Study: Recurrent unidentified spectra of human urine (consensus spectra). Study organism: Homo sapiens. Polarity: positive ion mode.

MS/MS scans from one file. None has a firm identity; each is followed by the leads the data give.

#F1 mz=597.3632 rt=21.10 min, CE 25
1) 385.3097: 100 C26H41O2+
2) 367.2992: 31 C26H39O+
3) 349.2886: 21
4) 386.3133: 19
5) 129.0904: 12 C7H13O2+
6) 253.1946: 11 C19H25+
7) 403.3202: 11 C26H43O3+
8) 323.2729: 9 C24H35+
9) 422.1600: 7
10) 543.3320: 6 C32H47O7+ (loss of 3 H2O)
11) 368.3022: 5
12) 227.1786: 5
13) 141.0174: 5
14) 111.0797: 5 C7H11O+
15) 239.1786: 4
16) 241.1943: 4
17) 113.0952: 4
18) 215.1787: 4
19) 114.0654: 4
20) 159.1160: 4
21) 255.2100: 4
22) 257.1894: 4
C32H53O10+; most likely C32H54O11 as [M+H-H2O]+. No structure assigned. Class: Steroids and steroid derivatives. A better scan would help confirm this. Estimated probability 0.70.

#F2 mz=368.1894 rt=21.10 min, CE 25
1) 160.0606: 100 C6H10NO4+
2) 322.1837: 87 C18H28NO2S+ (loss of CH2O2)
3) 368.1887: 77 C19H30NO4S+ (precursor)
4) 308.1683: 67 C17H26NO2S+ (loss of C2H4O2)
5) 240.0513: 38
6) 282.1097: 29
7) 114.0551: 21 C5H8NO2+
8) 262.1624: 21 C16H24NS+
9) 326.0564: 15
10) 345.1364: 13
11) 69.0700: 13 C5H9+
12) 142.0500: 11 C6H8NO3+
13) 282.0668: 11
14) 264.0991: 10
15) 88.0394: 10 C3H6NO2+
16) 158.0449: 10 C6H8NO4+
17) 279.1418: 8 C16H23O2S+ (loss of C3H7NO2)
18) 221.1362: 8
19) 129.9959: 8 C4H4NO2S+
20) 283.0660: 8
21) 301.0799: 7
22) 243.0906: 7
C19H30NO4S+; most likely C19H29NO4S as [M+H]+. No structure assigned. A better scan would help confirm this. Estimated probability 0.70.

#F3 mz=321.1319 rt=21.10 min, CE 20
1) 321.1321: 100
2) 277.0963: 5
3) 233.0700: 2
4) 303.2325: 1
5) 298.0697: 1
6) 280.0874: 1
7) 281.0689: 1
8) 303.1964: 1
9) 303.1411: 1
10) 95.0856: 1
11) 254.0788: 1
Best ion formula, uncertain: C12H26KO7+. This ion alone may not settle the call.

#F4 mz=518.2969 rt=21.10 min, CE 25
1) 518.2967: 100 C25H44NO10+ (precursor)
2) 85.0287: 32 C4H5O2+
3) 283.1909: 26 C16H27O4+
4) 261.0609: 15 C10H13O8+
5) 243.0503: 9 C10H11O7+
6) 459.2232: 5 C22H35O10+ (loss of C3H9N)
7) 500.2859: 4 C25H42NO9+ (loss of H2O)
8) 181.1590: 4 C12H21O+
9) 342.2644: 3 C19H36NO4+
10) 157.0500: 2 C7H9O4+
11) 342.2070: 2
12) 97.0287: 2 C5H5O2+
13) 159.0292: 2 C6H7O5+
14) 141.0186: 1 C6H5O4+
15) 441.2128: 1 C22H33O9+ (loss of C3H11NO)
16) 97.1015: 1
17) 320.1346: 1
18) 199.1696: 1
19) 163.1483: 1
20) 113.0236: 1
21) 83.0858: 1
22) 324.0693: 1
Best ion formula, uncertain: C25H44NO10+. Estimated probability 0.65.

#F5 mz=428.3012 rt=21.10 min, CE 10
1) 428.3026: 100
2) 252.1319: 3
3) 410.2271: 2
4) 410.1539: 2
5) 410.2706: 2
Best ion formula, uncertain: C23H42NO6+. A better scan would help confirm this.

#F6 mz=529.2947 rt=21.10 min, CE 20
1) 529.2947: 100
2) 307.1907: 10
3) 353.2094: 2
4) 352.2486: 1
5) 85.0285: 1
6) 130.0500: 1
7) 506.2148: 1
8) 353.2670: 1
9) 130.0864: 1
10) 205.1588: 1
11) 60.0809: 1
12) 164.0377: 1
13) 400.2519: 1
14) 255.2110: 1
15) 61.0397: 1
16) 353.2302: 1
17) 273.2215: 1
Small ions: 130.0864 C6H12NO2+, 130.0500 C5H8NO3+, 85.0285 C4H5O2+, 60.0809 C3H10N+.

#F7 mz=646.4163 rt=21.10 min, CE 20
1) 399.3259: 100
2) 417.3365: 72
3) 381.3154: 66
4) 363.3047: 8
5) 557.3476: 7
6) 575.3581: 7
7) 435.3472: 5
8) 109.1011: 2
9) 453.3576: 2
C33H60NO11+; most likely C33H56O11 as [M+NH4]+. No structure assigned.

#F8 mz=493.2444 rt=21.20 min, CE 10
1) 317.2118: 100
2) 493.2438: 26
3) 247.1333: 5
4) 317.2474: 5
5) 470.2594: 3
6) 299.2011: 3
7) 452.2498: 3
Tentative formulas, best first: C26H37O9+ (48% of fragment height). Losses from the precursor: C6H8O6 to 317.2118.

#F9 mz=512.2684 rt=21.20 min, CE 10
1) 512.2675: 100 C26H42NO7S+ (precursor)
2) 414.3012: 82 C26H40NO3+ (loss of H2O4S)
3) 319.1908: 20 C19H27O4+
4) 336.1575: 17 C18H24O6+•
5) 76.0396: 12 C2H6NO2+
6) 137.0601: 5 C8H9O2+
7) 339.2682: 5 C24H35O+
8) 489.0883: 4
9) 357.2797: 3
10) 311.2737: 3
11) 336.2237: 2
12) 99.0257: 2
13) 250.9059: 2
14) 411.9006: 2
15) 214.8143: 2
16) 328.2048: 2
17) 297.8073: 2
18) 463.4337: 2
19) 161.1330: 2
20) 429.0889: 2
21) 109.1047: 2
22) 210.0661: 2
Best ion formula, uncertain: C26H42NO7S+. Class: Steroids and steroid derivatives. Estimated probability 0.69.
Possible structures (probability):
- CC(CCC(=O)NCC(=O)O)C1CCC2C3CC=C4CC(OS(=O)(=O)O)CCC4(C)C3CCC12C as [M+H]+ 0.30
- CC(CCC(=O)NCC(=O)O)C1CCC2C3C(O)CC4CC(OS(=O)(=O)O)CCC4(C)C3CCC12C as [M+H-H2O]+ 0.18
- glycochenodeoxycholic acid 7-sulfate, CC(CCC(=O)NCC(=O)O)C1CCC2C3C(OS(=O)(=O)O)CC4CC(O)CCC4(C)C3CCC12C as [M+H-H2O]+ 0.04
- glycodeoxycholic acid 3-sulfate, CC(CCC(=O)NCC(=O)O)C1CCC2C3CCC4CC(OS(=O)(=O)O)CCC4(C)C3CC(O)C12C as [M+H-H2O]+ 0.04
- not listed 0.44

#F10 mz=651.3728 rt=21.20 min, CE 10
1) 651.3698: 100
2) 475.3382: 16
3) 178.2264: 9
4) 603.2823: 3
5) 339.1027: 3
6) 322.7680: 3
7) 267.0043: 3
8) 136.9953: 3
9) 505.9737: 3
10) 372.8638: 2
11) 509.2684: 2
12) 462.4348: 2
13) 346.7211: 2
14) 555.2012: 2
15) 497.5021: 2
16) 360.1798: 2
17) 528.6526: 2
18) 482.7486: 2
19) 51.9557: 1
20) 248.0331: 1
Composition C33H56NaO11+; not identified further. A better scan would help confirm this.

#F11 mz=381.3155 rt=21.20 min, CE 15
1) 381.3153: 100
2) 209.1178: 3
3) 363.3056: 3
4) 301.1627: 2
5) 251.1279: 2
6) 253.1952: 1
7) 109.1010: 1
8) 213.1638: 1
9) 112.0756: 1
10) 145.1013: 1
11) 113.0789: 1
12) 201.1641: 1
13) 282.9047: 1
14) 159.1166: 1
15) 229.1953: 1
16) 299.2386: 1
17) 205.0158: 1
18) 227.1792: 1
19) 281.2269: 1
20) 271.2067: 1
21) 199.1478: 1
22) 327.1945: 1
Best ion formula, uncertain: C27H41O+.

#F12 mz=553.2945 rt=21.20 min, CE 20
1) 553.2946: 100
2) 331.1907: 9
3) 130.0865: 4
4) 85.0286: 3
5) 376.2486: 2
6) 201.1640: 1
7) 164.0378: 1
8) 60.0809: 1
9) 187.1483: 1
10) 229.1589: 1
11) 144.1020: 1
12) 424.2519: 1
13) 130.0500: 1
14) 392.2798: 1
Tentative formulas, best first: C28H45N2O7S+ (100% of fragment height). If C28H45N2O7S+: peaks explained: 424.2519 C23H38NO4S+, 392.2798 C23H38NO4+, 376.2486 C22H34NO4+, 331.1907 C20H27O4+, 229.1589 C16H21O+, 201.1640 C15H21+, 187.1483 C14H19+, 164.0378 C5H10NO3S+, 144.1020 C7H14NO2+, 130.0865 C6H12NO2+, 130.0500 C5H8NO3+, 85.0286 C4H5O2+, 60.0809 C3H10N+.

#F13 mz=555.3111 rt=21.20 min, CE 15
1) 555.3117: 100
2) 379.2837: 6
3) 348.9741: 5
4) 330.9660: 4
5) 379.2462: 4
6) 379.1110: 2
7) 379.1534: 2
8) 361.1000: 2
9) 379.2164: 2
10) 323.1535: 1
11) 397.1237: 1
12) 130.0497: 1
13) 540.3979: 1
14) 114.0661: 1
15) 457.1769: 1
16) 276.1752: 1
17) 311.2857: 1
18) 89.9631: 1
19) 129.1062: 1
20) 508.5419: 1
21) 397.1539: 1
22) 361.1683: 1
Small ions: 130.0497 C5H8NO3+, 114.0661 C4H8N3O+.

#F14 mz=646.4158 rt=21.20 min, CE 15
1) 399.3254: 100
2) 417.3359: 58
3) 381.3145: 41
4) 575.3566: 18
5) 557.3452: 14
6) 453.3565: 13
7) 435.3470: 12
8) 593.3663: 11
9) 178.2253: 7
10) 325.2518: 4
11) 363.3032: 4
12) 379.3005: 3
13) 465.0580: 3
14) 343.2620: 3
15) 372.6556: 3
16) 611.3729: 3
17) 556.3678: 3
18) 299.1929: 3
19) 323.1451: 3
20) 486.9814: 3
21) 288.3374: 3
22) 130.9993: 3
C33H60NO11+; most likely C33H56O11 as [M+NH4]+. No structure assigned.

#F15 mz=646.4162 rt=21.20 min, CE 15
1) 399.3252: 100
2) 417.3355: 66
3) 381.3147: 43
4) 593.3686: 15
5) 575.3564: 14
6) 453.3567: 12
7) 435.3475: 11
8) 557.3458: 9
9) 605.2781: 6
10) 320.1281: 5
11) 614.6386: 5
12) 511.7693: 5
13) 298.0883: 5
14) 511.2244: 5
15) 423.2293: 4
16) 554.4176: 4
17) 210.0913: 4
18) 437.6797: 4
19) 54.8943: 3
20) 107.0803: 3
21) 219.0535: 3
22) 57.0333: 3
C33H60NO11+; most likely C33H56O11 as [M+NH4]+. No structure assigned.

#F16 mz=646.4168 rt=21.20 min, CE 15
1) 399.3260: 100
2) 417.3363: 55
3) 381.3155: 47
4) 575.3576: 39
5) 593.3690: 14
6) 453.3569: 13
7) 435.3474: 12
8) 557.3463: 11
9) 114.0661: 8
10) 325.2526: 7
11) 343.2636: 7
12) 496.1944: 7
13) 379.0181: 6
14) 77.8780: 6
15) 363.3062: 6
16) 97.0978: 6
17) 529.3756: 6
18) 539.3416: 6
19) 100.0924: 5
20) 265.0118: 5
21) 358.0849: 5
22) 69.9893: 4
C33H60NO11+; most likely C33H56O11 as [M+NH4]+. No structure assigned.

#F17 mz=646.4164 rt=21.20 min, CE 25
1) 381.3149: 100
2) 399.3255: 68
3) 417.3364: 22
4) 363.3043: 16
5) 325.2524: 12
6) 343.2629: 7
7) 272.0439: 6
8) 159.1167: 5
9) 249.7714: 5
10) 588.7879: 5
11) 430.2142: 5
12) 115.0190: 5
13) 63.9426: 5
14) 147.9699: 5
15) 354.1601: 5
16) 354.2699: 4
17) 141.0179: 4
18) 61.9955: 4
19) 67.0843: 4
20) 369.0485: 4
C33H60NO11+; most likely C33H56O11 as [M+NH4]+. No structure assigned.

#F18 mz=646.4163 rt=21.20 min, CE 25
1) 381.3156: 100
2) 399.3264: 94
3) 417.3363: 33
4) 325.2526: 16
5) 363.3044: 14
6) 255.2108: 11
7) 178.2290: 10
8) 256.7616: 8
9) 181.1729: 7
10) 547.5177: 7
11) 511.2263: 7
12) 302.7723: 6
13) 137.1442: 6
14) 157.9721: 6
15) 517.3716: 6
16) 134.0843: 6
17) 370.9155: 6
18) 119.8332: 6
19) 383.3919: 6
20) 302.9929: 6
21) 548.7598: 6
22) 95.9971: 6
C33H60NO11+; most likely C33H56O11 as [M+NH4]+. No structure assigned.

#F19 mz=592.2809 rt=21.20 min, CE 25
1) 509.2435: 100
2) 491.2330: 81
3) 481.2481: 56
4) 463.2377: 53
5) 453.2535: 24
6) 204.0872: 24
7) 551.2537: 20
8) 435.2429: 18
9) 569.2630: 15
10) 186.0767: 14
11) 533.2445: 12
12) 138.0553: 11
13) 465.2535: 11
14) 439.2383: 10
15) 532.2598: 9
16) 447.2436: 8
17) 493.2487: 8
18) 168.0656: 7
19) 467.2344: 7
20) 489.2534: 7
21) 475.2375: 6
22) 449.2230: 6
Tentative formulas, best first: C36H38N3O5+ (96% of fragment height). Losses from the precursor: C5H7NO3 to 463.2377. Small ions: 168.0656 C8H10NO3+, 138.0553 C7H8NO2+.

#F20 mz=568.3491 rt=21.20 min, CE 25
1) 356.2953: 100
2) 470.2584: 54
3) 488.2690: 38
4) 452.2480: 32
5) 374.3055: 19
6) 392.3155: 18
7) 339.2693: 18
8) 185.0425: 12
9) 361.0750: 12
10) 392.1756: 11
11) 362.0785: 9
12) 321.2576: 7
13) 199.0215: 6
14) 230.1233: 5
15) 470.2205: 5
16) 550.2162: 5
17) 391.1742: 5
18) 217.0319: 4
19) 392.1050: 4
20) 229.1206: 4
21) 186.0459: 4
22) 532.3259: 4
Composition C30H50NO9+; not identified further. A better scan would help confirm this.

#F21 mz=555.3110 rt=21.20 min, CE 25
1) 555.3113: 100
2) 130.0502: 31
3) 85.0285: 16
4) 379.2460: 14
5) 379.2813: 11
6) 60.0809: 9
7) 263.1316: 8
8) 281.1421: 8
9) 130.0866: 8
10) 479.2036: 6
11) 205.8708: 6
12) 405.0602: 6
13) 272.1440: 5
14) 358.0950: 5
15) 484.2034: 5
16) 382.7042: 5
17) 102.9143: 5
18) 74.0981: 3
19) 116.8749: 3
Tentative formulas, best first: C28H47N2O7S+ (65% of fragment height). Small ions: 130.0866 C6H12NO2+, 130.0502 C5H8NO3+, 85.0285 C4H5O2+, 60.0809 C3H10N+. Often a marker: 85.0285 (the acylcarnitine marker); isomers are possible.

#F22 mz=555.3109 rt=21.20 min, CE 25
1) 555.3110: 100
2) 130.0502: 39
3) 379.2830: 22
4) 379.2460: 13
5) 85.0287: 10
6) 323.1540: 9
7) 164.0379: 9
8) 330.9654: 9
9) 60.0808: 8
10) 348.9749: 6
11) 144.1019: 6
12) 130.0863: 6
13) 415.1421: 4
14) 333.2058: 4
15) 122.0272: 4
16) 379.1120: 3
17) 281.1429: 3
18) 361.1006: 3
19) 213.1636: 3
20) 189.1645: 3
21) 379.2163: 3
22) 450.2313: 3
Small ions: 144.1019 C7H14NO2+, 130.0863 C6H12NO2+, 130.0502 C5H8NO3+, 85.0287 C4H5O2+, 60.0808 C3H10N+. Often a marker: 85.0287 (the acylcarnitine marker); isomers are possible.
